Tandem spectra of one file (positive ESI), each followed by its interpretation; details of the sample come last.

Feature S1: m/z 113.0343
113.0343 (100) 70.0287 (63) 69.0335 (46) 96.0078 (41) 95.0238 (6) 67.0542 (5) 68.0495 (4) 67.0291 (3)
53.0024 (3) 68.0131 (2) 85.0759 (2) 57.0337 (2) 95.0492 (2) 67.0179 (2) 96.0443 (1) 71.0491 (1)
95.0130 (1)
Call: Tentatively Uracil, O=c1cc[nH]c(=O)[nH]1 or a related isomer (C4H4N2O2, [M+H]+). Class: Diazines. Confidence 0.58. RT = 11 s.
Possible structures for C4H4N2O2 [M+H]+ (probability): 40% Uracil, O=c1cc[nH]c(=O)[nH]1; 60% not listed
Peaks: 113.0343: precursor; 96.0078: C4H2NO2+ (loss of NH3); 95.0238: C4H3N2O+ (loss of H2O); 70.0287: C3H4NO+ (loss of HNCO); 67.0291: C3H3N2+ (loss of CH2O2); 53.0024: C3HO+ (loss of CH4N2O)

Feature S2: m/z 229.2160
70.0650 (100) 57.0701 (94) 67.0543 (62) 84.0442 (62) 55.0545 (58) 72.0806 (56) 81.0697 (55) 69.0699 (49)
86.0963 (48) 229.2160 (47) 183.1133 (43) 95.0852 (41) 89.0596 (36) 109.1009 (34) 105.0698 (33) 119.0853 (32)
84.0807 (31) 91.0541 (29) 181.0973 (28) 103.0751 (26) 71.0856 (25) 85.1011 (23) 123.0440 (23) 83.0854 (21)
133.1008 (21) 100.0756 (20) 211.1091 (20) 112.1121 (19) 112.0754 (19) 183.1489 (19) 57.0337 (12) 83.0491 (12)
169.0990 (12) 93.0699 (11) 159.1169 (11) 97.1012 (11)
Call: Low-mass fragments fit 103.0751 C5H11O2+, 97.1012 C7H13+, 89.0596 C4H9O2+, 85.1011 C6H13+, 83.0854 C6H11+, 71.0856 C5H11+, 69.0699 C5H9+, 57.0701 C4H9+, 57.0337 C3H5O+, 55.0545 C4H7+. Possible markers: 89.0596 (polyethylene glycol unit). RT = 11 s

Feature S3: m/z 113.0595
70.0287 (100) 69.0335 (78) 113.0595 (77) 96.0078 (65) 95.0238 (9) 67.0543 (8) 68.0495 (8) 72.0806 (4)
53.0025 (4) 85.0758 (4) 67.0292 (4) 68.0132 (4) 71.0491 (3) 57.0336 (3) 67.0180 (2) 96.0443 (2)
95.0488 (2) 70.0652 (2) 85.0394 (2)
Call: C6H9O2+; most likely C6H8O2 as [M+H]+. No structure assigned. RT = 12 s

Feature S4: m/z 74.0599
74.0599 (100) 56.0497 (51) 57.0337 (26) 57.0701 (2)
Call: Tentatively Aminoacetone, CC(=O)CN (C3H7NO, [M+H]+). Confidence 0.52. RT = 12 s.
Possible structures for C3H7NO [M+H]+ (probability): 52% Aminoacetone, CC(=O)CN; 48% not listed
Peaks: 74.0599: precursor; 57.0337: C3H5O+ (loss of NH3); 56.0497: C3H6N+ (loss of H2O)

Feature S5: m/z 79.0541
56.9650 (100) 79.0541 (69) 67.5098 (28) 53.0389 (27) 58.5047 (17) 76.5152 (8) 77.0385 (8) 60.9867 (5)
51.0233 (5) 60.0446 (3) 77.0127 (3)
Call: The ion is C6H7+. Possibly formed in the source. Some main peaks are unassigned, so the spectrum may be mixed. RT = 14 s

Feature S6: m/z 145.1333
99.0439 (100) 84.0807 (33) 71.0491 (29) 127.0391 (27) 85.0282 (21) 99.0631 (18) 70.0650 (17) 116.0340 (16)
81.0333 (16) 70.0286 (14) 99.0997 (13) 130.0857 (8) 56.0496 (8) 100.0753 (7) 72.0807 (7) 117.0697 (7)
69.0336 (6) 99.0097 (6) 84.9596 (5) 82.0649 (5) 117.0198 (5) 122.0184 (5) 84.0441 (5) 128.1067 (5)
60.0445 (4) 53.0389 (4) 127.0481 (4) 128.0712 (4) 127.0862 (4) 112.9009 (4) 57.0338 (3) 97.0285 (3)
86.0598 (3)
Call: The ion is C7H17N2O+. A better scan would help confirm this. Some main peaks are unassigned, so the spectrum may be mixed. RT = 14 s

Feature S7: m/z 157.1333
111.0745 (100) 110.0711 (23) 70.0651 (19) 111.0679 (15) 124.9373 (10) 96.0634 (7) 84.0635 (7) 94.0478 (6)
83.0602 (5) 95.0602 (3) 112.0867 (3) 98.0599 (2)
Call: Best ion formula, uncertain: C8H17N2O+. A better scan would help confirm this. Some main peaks are unassigned, so the spectrum may be mixed. RT = 14 s

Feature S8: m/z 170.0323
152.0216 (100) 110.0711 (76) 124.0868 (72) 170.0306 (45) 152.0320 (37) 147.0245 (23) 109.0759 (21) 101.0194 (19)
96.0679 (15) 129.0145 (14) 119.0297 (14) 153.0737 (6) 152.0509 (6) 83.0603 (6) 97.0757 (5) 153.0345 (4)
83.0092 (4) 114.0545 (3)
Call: Best ion formula, uncertain: C4H9KN3O2+. This ion alone may not settle the call. RT = 16 s

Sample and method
Instrument: Q Exactive
Study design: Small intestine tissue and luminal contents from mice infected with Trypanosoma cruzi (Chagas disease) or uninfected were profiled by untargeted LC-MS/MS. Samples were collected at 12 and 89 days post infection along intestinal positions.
Sample: run type: pooled QC; method: C8 reverse phase, positive mode, Q Exactive ddMS2
Dataset: Mice GIMap Small-Intestine Positive
MassIVE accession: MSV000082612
